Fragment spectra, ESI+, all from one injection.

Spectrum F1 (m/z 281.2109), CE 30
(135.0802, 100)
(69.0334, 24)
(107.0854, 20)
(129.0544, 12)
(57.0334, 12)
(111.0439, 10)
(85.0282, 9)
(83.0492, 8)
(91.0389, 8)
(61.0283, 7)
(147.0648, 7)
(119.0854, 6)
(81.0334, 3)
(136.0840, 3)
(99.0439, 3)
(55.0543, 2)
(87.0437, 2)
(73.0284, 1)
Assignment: Best ion formula, uncertain: C17H29O3+. Confidence 0.74. The spectrum may be mixed. Eluted at 1.1 min.
Peaks: m/z 57.0334 C3H5O+; m/z 61.0283 C2H5O2+; m/z 69.0334 C4H5O+; m/z 83.0492 C5H7O+ (C12H22O2 lost); m/z 85.0282 C4H5O2+ (C13H24O lost); m/z 91.0389 C3H7O3+ (C14H22 lost); m/z 107.0854 C8H11+ (C9H18O3 lost); m/z 111.0439 C6H7O2+ (C11H22O lost); m/z 119.0854 C9H11+ (C8H18O3 lost); m/z 129.0544 C6H9O3+ (C11H20 lost); m/z 135.0802 C9H11O+ (C8H18O2 lost)
Structure candidates for C17H28O3 [M+H]+, most likely first: Dihydropanaxacol, CCCCCCCC(O)C(O)CC#CC#CC(O)CC 0.12; something else 0.88

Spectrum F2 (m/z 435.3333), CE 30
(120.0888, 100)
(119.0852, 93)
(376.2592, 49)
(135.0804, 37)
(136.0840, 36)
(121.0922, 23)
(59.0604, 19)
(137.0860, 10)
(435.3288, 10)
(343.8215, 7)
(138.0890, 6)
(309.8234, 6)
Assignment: Precursor loses C3H9N to 376.2592. Low-mass fragments fit 135.0804 C9H11O+, 119.0852 C9H11+, 59.0604 C2H7N2+. Ranked ion formulas (unconfirmed): C24H43N4O3+ (74% of fragment height). Eluted at 1.1 min.

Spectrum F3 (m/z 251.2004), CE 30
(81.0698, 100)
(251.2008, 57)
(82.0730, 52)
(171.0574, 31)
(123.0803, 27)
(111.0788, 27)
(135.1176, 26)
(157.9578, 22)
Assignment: Best ion formula, uncertain: C16H27O2+. The spectrum may be mixed. Eluted at 1.1 min.

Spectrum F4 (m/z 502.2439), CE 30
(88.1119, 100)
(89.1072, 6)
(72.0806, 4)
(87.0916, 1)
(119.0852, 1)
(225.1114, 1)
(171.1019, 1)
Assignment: Low-mass fragments fit 89.1072 C4H13N2+, 88.1119 C5H14N+. Eluted at 1.1 min.

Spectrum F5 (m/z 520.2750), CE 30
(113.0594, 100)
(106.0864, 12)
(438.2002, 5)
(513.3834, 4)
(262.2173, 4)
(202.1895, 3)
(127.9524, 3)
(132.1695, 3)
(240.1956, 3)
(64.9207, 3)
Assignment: Low-mass fragments fit 113.0594 C6H9O2+, 106.0864 C4H12NO2+. Eluted at 1.1 min.

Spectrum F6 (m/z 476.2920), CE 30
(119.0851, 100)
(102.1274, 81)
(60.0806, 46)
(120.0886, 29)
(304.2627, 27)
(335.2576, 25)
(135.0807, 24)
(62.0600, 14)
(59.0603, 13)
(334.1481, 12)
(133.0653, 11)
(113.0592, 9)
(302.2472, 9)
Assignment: Low-mass fragments fit 119.0851 C9H11+, 113.0592 C6H9O2+, 102.1274 C6H16N+, 62.0600 C2H8NO+, 60.0806 C3H10N+, 59.0603 C2H7N2+. Eluted at 1.1 min.

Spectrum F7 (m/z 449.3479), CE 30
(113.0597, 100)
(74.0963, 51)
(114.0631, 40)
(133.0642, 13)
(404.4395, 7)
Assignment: Low-mass fragments fit 133.0642 C9H9O+, 113.0597 C6H9O2+, 74.0963 C4H12N+. Eluted at 1.1 min.

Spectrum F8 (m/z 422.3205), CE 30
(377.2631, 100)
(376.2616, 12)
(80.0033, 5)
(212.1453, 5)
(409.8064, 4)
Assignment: Best ion formula, uncertain: C23H41N4O3+. The selected precursor is its M+1 isotope peak. Eluted at 1.1 min.

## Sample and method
Sample origin: Caenorhabditis elegans
Acquired on: Thermo Orbitrap ID-X Tribrid
Run details: medium: NGM plates with OP50, 51 mM NaCl; method: positive mode lipidomics, C18; time: day 1 adult; genotype: wild type; material: whole worms (day 1 adults); chromatography: Reversed phase; Thermo Accucore Vanquish C18+ UHPLC (100 x 2.1mm, 1.5um)
Dataset: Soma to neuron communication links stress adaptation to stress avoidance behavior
